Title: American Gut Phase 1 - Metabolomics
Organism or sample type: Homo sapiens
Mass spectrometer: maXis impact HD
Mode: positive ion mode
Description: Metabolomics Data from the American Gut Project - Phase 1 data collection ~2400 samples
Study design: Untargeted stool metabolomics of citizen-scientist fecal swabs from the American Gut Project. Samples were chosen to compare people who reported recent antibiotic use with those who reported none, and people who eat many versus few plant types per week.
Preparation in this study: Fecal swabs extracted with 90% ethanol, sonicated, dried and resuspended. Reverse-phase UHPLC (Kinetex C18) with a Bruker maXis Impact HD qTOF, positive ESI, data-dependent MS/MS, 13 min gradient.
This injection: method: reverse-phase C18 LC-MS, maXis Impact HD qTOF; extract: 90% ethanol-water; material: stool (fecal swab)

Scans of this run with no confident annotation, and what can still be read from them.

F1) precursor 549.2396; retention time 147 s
126.0909  335 <C7H12NO+>, 142.0849  79 <C7H12NO2+>, 143.1192  55, 159.1098  48, 189.1234  251 <C8H17N2O3+>, 190.1280  44, 205.1179  135 <C8H17N2O4+>, 206.1222  51, 281.1136  105 <C13H17N2O5+>, 299.1207  84, 309.1035  54 <C9H17N4O8+>, 333.1394  51, 485.2213  51 <C21H33N4O9+>, 503.2331  141 <C21H35N4O10+>, 504.2442  53, 531.2306  212 <C22H35N4O11+>, 547.2751  66, 549.2409  1000 <C22H37N4O12+ precursor>
Result: Best ion formula, uncertain: C22H37N4O12+.

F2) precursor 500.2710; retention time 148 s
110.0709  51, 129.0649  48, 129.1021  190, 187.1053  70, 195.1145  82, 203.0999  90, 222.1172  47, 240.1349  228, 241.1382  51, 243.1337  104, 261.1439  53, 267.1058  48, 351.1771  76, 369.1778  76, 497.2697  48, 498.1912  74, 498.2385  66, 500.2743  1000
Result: Fragments with one fitting formula: 129.1021 C6H13N2O+, 129.0649 C5H9N2O2+. No formula scored well. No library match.

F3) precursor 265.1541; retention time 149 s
86.0963  65 <C5H12N+>, 93.0689  32, 98.0944  44, 104.0507  31, 110.0723  55, 120.0478  33, 120.0809  1000 <C8H10N+>, 121.0843  184, 124.0587  35, 129.1345  33, 175.1081  39, 212.0683  37, 212.1342  42, 221.1029  45, 234.1051  32, 247.0737  55, 260.1236  39, 265.1533  433 <C14H21N2O3+ precursor>
Result: Tentatively Phenylalanylvaline, CC(C)C(NC(=O)C(N)Cc1ccccc1)C(=O)O or a related isomer (C14H20N2O3, [M+H]+). Class: Carboxylic acids and derivatives.
Possible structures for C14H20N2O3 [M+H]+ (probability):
Phenylalanylvaline, CC(C)C(NC(=O)C(N)Cc1ccccc1)C(=O)O: 32%
something else: 68%

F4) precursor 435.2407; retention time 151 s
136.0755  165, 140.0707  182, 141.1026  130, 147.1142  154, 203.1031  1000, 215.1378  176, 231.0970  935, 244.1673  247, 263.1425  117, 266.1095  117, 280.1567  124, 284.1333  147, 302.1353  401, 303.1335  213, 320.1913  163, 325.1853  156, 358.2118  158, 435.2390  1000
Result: Fragments with one fitting formula: 141.1026 C7H13N2O+, 140.0707 C7H10NO2+, 136.0755 C8H10NO+. Commonly read as 136.0755 (tyrosine immonium), though other structures fit. No formula scored well. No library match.

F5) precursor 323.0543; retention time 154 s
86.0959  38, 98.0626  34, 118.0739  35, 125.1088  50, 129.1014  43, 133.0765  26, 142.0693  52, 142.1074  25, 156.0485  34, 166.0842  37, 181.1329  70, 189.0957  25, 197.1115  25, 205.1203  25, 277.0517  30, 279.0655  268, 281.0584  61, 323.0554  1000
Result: Fragments with one fitting formula: 86.0959 C5H12N+. No formula scored well. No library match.

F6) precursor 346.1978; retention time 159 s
86.0959  1000 <C5H12N+>, 89.0583  326, 118.0859  136 <C5H12NO2+>, 133.0862  164 <C6H13O3+>, 177.1118  276, 183.1134  151, 186.1241  171 <C8H16N3O2+>, 200.1397  291, 201.1198  260, 214.1165  179, 215.1025  221 <C9H15N2O4+>, 228.1332  239 <C10H18N3O3+>, 229.1181  486 <C10H17N2O4+>, 230.1266  178, 233.1124  418 <C9H17N2O5+>, 327.2027  664, 328.1988  219, 346.1977  368 <C15H28N3O6+ precursor>
Result: Best ion formula, uncertain: C15H28N3O6+.
Possible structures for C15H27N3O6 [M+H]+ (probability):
Leu-Asp-Val, CC(C)CC(N)C(=O)NC(CC(=O)O)C(=O)NC(C(=O)O)C(C)C: 21%
Ile-Asp-Val, CCC(C)C(N)C(=O)NC(CC(=O)O)C(=O)NC(C(=O)O)C(C)C: 7%
Asp-Ile-Val, CCC(C)C(NC(=O)C(N)CC(=O)O)C(=O)NC(C(=O)O)C(C)C: 3%
something else: 69%

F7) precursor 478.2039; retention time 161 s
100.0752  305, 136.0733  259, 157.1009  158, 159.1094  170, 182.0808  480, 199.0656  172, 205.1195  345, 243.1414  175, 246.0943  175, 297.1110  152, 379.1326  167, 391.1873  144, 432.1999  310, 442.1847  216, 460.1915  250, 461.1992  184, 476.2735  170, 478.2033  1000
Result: Neutral losses: H2O to 460.1915. Fragments with one fitting formula: 157.1009 C12H13+. No formula scored well. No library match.

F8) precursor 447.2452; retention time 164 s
86.0964  1000 <C5H12N+>, 132.1039  194, 173.1261  219, 189.0853  314 <C7H13N2O4+>, 201.1253  155 <C12H15N3+•>, 203.1045  185 <C11H13N3O+•>, 215.1454  247, 217.0809  649 <C8H13N2O5+>, 219.1358  485 <C12H17N3O+•>, 229.1262  254, 231.1726  619 <C16H23O+>, 247.1281  162 <C10H19N2O5+>, 316.1537  427 <C18H22NO4+>, 330.1646  598 <C14H24N3O6+>, 339.2063  155, 409.1846  143, 429.2339  305 <C19H33N4O7+>, 447.2498  480
Result: Best ion formula, uncertain: C19H35N4O8+.

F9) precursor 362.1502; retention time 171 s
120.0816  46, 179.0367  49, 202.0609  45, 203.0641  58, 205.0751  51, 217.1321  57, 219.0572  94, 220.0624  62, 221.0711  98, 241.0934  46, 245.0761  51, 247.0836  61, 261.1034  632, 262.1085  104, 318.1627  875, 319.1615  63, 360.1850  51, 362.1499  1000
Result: Likely Levofloxacin, CC1COc2c(N3CCN(C)CC3)c(F)cc3c(=O)c(C(=O)O)cn1c23 (C18H20FN3O4, [M+H]+).

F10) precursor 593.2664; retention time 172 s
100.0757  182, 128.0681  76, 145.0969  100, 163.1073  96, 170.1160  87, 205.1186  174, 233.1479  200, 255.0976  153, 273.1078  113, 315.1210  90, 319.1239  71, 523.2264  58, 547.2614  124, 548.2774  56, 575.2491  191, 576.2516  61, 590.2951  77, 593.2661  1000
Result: Neutral losses: CH2O2 to 547.2614. Fragments with one fitting formula: 100.0757 C5H10NO+. No formula scored well. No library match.

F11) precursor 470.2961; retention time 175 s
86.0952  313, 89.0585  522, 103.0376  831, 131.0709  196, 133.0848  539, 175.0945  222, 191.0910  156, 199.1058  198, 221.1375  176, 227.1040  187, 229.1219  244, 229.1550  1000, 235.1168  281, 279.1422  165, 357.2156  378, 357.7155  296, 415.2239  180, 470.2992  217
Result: Fragments with one fitting formula: 89.0585 C4H9O2+, 86.0952 C5H12N+. Commonly read as 89.0585 (polyethylene glycol unit), 86.0952 (leucine or isoleucine immonium), though other structures fit. No formula scored well. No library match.

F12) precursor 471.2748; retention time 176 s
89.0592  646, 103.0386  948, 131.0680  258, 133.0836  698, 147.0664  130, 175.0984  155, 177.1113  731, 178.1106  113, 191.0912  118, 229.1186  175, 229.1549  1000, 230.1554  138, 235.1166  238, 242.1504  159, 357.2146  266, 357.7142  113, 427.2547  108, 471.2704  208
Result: Fragments with one fitting formula: 103.0386 C4H7O3+, 89.0592 C4H9O2+. Commonly read as 89.0592 (polyethylene glycol unit), though other structures fit. No formula scored well. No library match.

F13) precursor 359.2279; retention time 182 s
86.0951  1000, 120.0777  136, 132.1037  213, 155.1135  90, 183.1133  142 <C9H15N2O2+>, 189.1196  122, 200.1408  317, 201.1238  390 <C9H17N2O3+>, 228.1347  448, 229.1211  443, 235.1154  96, 245.1226  135 <C9H17N4O4+>, 245.1875  199 <C15H23N3+•>, 247.1243  121, 341.2143  138, 342.2036  147, 354.1866  76, 357.1822  92
Result: Best ion formula, uncertain: C16H31N4O5+.
Possible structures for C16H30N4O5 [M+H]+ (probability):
Leu-Asn-Ile, CCC(C)C(NC(=O)C(CC(N)=O)NC(=O)C(N)CC(C)C)C(=O)O: 10%
Leu-Asn-Leu, CC(C)CC(N)C(=O)NC(CC(N)=O)C(=O)NC(CC(C)C)C(=O)O: 8%
Ile-Asn-Ile, CCC(C)C(N)C(=O)NC(CC(N)=O)C(=O)NC(C(=O)O)C(C)CC: 7%
Asn-Ile-Ile, CCC(C)C(NC(=O)C(NC(=O)C(N)CC(N)=O)C(C)CC)C(=O)O: 5%
Ile-Asn-Leu, CCC(C)C(N)C(=O)NC(CC(N)=O)C(=O)NC(CC(C)C)C(=O)O: 5%
something else: 65%

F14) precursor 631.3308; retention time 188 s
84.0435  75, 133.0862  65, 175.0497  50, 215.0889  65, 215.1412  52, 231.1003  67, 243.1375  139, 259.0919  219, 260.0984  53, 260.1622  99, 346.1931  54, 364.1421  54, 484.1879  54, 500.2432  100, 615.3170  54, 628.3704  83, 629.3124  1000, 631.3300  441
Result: Fragments with one fitting formula: 133.0862 C6H13O3+, 84.0435 C4H6NO+. No formula scored well. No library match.

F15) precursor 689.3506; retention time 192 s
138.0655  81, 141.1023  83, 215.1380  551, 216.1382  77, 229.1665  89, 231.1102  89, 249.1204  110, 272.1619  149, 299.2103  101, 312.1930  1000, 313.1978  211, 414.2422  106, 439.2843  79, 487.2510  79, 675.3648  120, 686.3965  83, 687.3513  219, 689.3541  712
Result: Fragments with one fitting formula: 141.1023 C7H13N2O+, 138.0655 C6H8N3O+. No formula scored well. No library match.
